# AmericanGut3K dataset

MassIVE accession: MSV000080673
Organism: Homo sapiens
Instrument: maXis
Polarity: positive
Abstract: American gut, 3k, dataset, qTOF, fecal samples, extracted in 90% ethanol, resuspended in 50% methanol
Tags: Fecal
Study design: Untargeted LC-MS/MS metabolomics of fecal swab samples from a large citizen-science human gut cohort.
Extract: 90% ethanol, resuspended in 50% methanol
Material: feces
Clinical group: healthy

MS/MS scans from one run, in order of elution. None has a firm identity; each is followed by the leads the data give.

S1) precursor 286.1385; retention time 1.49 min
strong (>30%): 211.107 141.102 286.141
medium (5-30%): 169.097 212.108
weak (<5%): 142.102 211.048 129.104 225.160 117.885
Tentative composition C12H20N3O5+. This scan alone may not settle the call. (p = 0.72).
Annotated peaks: 141.102 C7H13N2O+ (loss of C5H7NO4); 169.097 C8H13N2O2+ (loss of C4H7NO3); 211.107 C10H15N2O3+ (loss of C2H5NO2); 286.141 C12H20N3O5+ precursor

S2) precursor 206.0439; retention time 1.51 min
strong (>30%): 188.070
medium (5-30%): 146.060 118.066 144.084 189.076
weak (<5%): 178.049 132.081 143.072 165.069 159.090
Tentative composition C10H8NO4+. This spectrum alone may not be enough to confirm it. Some main peaks are unassigned, so the spectrum may be mixed.

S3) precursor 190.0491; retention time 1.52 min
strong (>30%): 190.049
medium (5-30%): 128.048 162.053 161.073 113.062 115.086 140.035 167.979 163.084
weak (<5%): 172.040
C10H8NO3+; most likely C10H7NO3 as [M+H]+. No structure assigned.

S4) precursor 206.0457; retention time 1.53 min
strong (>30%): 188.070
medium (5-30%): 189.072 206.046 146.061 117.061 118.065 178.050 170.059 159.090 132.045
Tentative composition C10H8NO4+. This spectrum alone may not be enough to confirm it. Some main peaks are unassigned, so the spectrum may be mixed.

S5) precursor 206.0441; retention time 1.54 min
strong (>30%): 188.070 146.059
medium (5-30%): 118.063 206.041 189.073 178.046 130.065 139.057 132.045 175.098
Tentative composition C10H8NO4+. This spectrum alone may not be enough to confirm it. Some main peaks are unassigned, so the spectrum may be mixed.

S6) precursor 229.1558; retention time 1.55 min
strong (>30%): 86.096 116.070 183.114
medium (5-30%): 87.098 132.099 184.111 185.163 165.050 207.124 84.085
Neutral losses: C2H6O to 183.114. By mass alone: 86.096 C5H12N+.

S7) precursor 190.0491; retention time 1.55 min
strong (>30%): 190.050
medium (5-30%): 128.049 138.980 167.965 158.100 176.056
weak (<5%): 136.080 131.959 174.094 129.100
Composition C10H8NO3+; not identified further. This scan alone may not settle the call.

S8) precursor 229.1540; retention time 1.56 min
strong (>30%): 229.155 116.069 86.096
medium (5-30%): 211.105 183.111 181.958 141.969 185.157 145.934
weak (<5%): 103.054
Neutral losses: C2H6O to 183.111. By mass alone: 116.069 C5H10NO2+, 86.096 C5H12N+. Ranked ion formulas (unconfirmed): C11H21N2O3+ (score 0.22, explains 38%).

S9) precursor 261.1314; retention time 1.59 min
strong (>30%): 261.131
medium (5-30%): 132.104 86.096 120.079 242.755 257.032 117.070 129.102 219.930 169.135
By mass alone: 86.096 C5H12N+.

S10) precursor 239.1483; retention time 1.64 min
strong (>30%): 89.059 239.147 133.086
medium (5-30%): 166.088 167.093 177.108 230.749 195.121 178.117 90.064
Tentatively pentaethylene glycol, OCCOCCOCCOCCOCCO or a related isomer (C10H22O6, [M+H]+). (p = 0.58).
Annotated peaks: 89.059 C4H9O2+ (loss of C6H14O4); 133.086 C6H13O3+ (loss of C4H10O3); 195.121 C8H19O5+ (loss of C2H4O); 239.147 C10H23O6+ precursor
Structure candidates for C10H22O6 [M+H]+, most likely first: pentaethylene glycol, OCCOCCOCCOCCOCCO 43%; other 57%

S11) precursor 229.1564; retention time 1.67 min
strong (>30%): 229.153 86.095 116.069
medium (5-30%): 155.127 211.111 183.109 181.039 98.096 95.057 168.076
Not annotated.

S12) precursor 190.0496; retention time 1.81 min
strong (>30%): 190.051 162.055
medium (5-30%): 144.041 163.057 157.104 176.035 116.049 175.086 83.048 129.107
Neutral losses: CO to 162.055, C2H2O3 to 116.049. Ranked ion formulas (unconfirmed): C10H8NO3+ (score 0.89, explains 38%). If right, neutral C10H7NO3, [M+H]+. Under C10H8NO3+: assigned ions: 162.055 C9H8NO2+, 116.049 C8H6N+.

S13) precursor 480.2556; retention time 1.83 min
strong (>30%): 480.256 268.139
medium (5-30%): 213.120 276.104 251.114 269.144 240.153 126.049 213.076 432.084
No annotation.

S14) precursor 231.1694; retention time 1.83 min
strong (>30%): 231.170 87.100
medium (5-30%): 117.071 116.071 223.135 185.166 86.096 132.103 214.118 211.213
Composition C11H23N2O3+; not identified further. This scan alone may not settle the call.

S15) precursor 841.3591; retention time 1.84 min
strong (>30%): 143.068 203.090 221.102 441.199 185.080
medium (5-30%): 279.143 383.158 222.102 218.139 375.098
C33H61O24+; most likely C33H60O24 as [M+H]+. No structure assigned. This scan alone may not settle the call. (p = 0.71).
Annotated peaks: 185.080 C9H13O4+; 203.090 C9H15O5+; 221.102 C9H17O6+; 222.102 C16H14O+•; 279.143 C12H23O7+; 375.098 C26H15O3+

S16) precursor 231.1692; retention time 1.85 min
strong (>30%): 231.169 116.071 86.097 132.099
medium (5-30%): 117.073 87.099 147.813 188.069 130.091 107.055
C11H23N2O3+; most likely C11H22N2O3 as [M+H]+. No structure assigned.

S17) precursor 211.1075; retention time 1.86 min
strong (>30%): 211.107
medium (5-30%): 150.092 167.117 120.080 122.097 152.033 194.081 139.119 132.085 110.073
Composition C10H15N2O3+; not identified further.

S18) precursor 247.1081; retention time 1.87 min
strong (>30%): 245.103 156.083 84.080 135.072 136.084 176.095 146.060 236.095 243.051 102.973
Tentative composition C13H15N2O3+.

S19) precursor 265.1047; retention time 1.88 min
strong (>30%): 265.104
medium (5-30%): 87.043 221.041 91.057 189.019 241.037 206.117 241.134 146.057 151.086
Tentative composition C12H18NaO5+. Another ion of the same compound would help confirm this.

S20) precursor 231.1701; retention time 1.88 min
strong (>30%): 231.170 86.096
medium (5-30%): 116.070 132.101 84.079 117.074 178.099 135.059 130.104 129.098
C11H23N2O3+; most likely C11H22N2O3 as [M+H]+. No structure assigned. Likely class: Carboxylic acids and derivatives. This scan alone may not settle the call. (p = 0.90).
Annotated peaks: 84.079 C5H10N+ (loss of C6H13NO3); 86.096 C5H12N+ (loss of C6H11NO3); 116.070 C5H10NO2+ (loss of C6H13NO); 132.101 C6H14NO2+ (loss of C5H9NO); 231.170 C11H23N2O3+ precursor

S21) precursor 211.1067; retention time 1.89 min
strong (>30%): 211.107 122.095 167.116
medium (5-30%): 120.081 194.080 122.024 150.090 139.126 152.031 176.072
Composition C10H15N2O3+; not identified further. This scan alone may not settle the call. (p = 0.92).
Annotated peaks: 122.024 C6H4NO2+ (loss of C4H11NO); 122.095 C8H12N+ (loss of C2H3NO3); 150.090 C9H12NO+ (loss of CH3NO2); 167.116 C9H15N2O+ (loss of CO2); 194.080 C10H12NO3+ (loss of NH3); 211.107 C10H15N2O3+ precursor

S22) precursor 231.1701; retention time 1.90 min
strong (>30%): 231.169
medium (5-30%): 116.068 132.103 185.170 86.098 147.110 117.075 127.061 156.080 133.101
Composition C11H23N2O3+; not identified further. This scan alone may not settle the call.

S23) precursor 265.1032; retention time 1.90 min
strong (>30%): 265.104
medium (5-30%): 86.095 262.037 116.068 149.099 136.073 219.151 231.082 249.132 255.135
By mass alone: 86.095 C5H12N+.

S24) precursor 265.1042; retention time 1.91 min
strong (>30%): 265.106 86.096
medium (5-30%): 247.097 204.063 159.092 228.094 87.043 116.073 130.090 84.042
By mass alone: 87.043 C4H7O2+, 86.096 C5H12N+.

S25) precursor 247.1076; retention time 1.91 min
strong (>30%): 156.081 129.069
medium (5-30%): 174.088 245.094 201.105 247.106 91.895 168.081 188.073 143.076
C13H15N2O3+; most likely C13H14N2O3 as [M+H]+. No structure assigned.

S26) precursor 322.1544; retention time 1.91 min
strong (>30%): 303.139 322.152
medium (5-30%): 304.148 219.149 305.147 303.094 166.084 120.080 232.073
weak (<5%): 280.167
Tentative composition C19H20N3O2+.

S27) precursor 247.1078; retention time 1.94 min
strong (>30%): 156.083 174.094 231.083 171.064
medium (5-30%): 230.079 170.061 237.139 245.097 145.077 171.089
Tentative composition C13H15N2O3+. Some main peaks are unassigned, so the spectrum may be mixed.

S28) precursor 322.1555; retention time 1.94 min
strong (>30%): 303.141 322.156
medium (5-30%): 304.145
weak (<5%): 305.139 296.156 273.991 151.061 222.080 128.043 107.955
Tentative composition C19H20N3O2+. This scan alone may not settle the call.

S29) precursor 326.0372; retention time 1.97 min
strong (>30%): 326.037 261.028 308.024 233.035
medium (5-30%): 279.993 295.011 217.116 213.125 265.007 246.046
Tentative composition C11H12N5O3S2+.

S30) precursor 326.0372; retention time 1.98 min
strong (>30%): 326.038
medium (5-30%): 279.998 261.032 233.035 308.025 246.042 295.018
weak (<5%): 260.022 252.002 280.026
Tentative composition C11H12N5O3S2+.

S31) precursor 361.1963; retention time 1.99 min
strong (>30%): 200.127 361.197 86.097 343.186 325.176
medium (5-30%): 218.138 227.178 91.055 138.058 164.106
Tentative composition C16H29N2O7+. This scan alone may not settle the call. (p = 0.67).
Annotated peaks: 86.097 C5H12N+; 164.106 C10H14NO+ (loss of C6H15NO6); 200.127 C10H18NO3+ (loss of C6H11NO4); 218.138 C10H20NO4+ (loss of C6H9NO3); 325.176 C16H25N2O5+ (loss of 2 H2O); 343.186 C16H27N2O6+ (loss of H2O); 361.197 C16H29N2O7+ precursor

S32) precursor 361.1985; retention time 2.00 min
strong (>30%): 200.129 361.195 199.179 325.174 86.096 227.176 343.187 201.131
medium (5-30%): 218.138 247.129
Tentative composition C16H29N2O7+. This scan alone may not settle the call. (p = 0.62).
Annotated peaks: 86.096 C5H12N+; 199.179 C11H23N2O+ (loss of C5H6O6); 200.129 C13H16N2+•; 218.138 C10H20NO4+ (loss of C6H9NO3); 247.129 C10H19N2O5+ (loss of C6H10O2); 325.174 C16H25N2O5+ (loss of 2 H2O); 343.187 C16H27N2O6+ (loss of H2O); 361.195 C16H29N2O7+ precursor

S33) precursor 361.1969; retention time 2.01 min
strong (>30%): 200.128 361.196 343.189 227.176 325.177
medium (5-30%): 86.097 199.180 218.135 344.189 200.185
Tentative composition C16H29N2O7+. This scan alone may not settle the call. (p = 0.65).
Annotated peaks: 86.097 C5H12N+; 199.180 C11H23N2O+ (loss of C5H6O6); 200.128 C10H18NO3+ (loss of C6H11NO4); 227.176 C12H23N2O2+ (loss of C4H6O5); 361.196 C16H29N2O7+ precursor

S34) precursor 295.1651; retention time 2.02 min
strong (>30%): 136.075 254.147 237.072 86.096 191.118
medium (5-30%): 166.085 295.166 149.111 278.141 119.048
Tentatively H-Tyr-Leu-OH, CC(C)CC(NC(=O)C(N)Cc1ccc(O)cc1)C(=O)O or a related isomer (C15H22N2O4, [M+H]+). Likely class: Carboxylic acids and derivatives. (p = 0.58).
Annotated peaks: 86.096 C5H12N+; 119.048 C8H7O+ (loss of C7H16N2O3); 136.075 C8H10NO+ (loss of C7H13NO3); 166.085 C9H12NO2+ (loss of C6H11NO2); 191.118 C11H15N2O+ (loss of C4H8O3); 295.166 C15H23N2O4+ precursor
Structure candidates for C15H22N2O4 [M+H]+, most likely first: H-Tyr-Leu-OH, CC(C)CC(NC(=O)C(N)Cc1ccc(O)cc1)C(=O)O 10%; H-Leu-Tyr-OH, CC(C)CC(N)C(=O)NC(Cc1ccc(O)cc1)C(=O)O 5%; CCCCC(NC(=O)C(N)Cc1ccc(O)cc1)C(=O)O 3%; H-Tyr-Ile-OH, CCC(C)C(NC(=O)C(N)Cc1ccc(O)cc1)C(=O)O 3%; other 79%
